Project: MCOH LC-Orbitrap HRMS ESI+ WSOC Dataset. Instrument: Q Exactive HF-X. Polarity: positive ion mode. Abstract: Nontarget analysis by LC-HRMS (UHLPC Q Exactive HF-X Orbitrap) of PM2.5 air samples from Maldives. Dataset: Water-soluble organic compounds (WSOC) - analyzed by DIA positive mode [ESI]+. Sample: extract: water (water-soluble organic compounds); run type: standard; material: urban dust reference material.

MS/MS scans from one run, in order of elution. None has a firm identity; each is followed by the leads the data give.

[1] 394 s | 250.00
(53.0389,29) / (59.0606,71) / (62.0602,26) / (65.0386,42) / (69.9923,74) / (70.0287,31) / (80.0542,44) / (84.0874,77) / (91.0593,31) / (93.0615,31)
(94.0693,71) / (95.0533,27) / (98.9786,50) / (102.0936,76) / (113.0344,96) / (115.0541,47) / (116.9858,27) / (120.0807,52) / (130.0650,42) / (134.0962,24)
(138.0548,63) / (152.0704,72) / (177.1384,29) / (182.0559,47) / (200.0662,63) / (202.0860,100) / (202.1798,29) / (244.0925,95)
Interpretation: Reads as inorganic or metal-containing ion. This scan alone may not settle the call. Estimated probability 0.78.

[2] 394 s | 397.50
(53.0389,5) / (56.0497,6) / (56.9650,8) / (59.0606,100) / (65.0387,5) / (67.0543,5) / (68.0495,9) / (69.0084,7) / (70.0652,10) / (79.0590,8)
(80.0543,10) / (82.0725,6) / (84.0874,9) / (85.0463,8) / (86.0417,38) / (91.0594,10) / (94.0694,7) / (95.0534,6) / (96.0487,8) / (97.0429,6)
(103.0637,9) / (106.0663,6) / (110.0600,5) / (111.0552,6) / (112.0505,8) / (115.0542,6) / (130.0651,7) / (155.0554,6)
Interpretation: Reads as inorganic or metal-containing ion. This scan alone may not settle the call. Estimated probability 0.78.

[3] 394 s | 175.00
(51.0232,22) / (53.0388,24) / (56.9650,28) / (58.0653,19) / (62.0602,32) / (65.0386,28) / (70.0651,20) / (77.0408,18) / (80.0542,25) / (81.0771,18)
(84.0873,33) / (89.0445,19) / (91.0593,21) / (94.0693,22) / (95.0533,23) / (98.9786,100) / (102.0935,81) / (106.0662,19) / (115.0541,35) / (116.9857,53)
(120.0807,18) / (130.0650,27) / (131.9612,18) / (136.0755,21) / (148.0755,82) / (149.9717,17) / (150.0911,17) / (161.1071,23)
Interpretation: Reads as inorganic or metal-containing ion. This scan alone may not settle the call. Estimated probability 0.78.
